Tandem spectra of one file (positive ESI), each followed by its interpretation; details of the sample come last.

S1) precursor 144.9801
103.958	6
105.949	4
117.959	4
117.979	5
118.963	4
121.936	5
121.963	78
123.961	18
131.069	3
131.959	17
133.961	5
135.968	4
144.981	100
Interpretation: Likely inorganic or metal-containing ion. Confidence 0.80. Retention 12.8 min.

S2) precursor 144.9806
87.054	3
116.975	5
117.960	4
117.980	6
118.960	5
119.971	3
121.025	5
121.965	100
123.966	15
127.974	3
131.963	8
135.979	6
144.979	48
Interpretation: Likely inorganic or metal-containing ion. Confidence 0.80. Retention 12.8 min.

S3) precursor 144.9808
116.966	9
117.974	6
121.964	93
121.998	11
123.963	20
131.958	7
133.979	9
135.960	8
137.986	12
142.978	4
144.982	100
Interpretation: Likely inorganic or metal-containing ion. Confidence 0.80. Retention 12.9 min.

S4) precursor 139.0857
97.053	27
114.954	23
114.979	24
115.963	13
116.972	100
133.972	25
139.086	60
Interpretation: Ion C7H11N2O+, likely [M+H]+ of C7H10N2O; structure open. Retention 12.9 min.

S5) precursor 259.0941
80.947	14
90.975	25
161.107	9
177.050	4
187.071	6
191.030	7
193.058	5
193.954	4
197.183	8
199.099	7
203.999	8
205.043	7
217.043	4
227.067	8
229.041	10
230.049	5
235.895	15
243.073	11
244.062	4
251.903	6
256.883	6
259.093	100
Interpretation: Ion formula probably C15H15O4+. This scan alone may not settle the call. Retention 12.9 min.

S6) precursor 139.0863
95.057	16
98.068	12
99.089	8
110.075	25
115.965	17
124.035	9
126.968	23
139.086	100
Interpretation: Ion formula probably C7H11N2O+. This scan alone may not settle the call. Retention 13.0 min.

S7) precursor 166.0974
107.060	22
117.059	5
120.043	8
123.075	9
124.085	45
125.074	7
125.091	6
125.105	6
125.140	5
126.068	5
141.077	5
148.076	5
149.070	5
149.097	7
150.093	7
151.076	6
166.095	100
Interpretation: Ion formula probably C8H12N3O+. This scan alone may not settle the call. Retention 13.1 min.

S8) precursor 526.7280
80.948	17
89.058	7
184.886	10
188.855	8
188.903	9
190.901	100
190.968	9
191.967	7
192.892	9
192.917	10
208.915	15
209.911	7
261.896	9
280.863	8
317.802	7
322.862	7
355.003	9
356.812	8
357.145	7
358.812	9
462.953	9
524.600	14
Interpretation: Likely inorganic or metal-containing ion. Confidence 0.65. Retention 13.2 min.

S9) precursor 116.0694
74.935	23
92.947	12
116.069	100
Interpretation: Ion formula probably C5H10NO2+. Retention 13.2 min.

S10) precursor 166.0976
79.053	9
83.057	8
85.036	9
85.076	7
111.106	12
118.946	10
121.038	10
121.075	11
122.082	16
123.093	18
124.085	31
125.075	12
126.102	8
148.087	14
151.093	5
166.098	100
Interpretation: Neutral losses: H2O to 148.087, HNCO to 123.093. Low-mass fragments fit 121.075 C7H9N2+, 85.076 C4H9N2+, 79.053 C6H7+. No confident formula. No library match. Retention 13.2 min.

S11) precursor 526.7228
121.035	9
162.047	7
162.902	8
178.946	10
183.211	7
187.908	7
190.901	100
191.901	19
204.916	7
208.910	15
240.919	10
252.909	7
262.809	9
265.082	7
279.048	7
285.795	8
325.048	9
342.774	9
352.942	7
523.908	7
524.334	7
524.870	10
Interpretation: Likely inorganic or metal-containing ion. Confidence 0.65. Retention 13.2 min.

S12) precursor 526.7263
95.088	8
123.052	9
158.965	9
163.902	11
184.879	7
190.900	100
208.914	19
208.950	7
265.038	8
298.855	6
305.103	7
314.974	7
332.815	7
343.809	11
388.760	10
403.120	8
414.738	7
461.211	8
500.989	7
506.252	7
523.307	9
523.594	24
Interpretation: Likely inorganic or metal-containing ion. Confidence 0.65. Retention 13.3 min.

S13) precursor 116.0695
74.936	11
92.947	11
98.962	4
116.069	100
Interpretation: Ion formula probably C5H10NO2+. This scan alone may not settle the call. Retention 13.3 min.

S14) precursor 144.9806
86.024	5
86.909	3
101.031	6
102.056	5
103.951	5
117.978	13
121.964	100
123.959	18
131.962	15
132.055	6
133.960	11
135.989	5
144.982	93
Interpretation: Likely inorganic or metal-containing ion. Confidence 0.80. Retention 13.3 min.

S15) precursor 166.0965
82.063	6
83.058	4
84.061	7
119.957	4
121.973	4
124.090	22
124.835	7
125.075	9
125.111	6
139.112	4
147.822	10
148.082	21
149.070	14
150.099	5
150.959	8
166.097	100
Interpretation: Ion formula C8H12N3O+; adduct and structure open. This scan alone may not settle the call. Retention 13.4 min.

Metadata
Source: Citrus sinensis
Instrument: maXis 4G
Preparation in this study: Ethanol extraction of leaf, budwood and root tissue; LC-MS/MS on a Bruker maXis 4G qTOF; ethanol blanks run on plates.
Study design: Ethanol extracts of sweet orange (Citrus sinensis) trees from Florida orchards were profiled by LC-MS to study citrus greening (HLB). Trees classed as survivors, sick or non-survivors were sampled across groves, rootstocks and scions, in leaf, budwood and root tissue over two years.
This injection: material: Leaf; extract: ethanol; strain: Parson Brown scion; setting: orchard grove; health: Sick; disease rating: 3; genotype: rootstock Sour Orange
Data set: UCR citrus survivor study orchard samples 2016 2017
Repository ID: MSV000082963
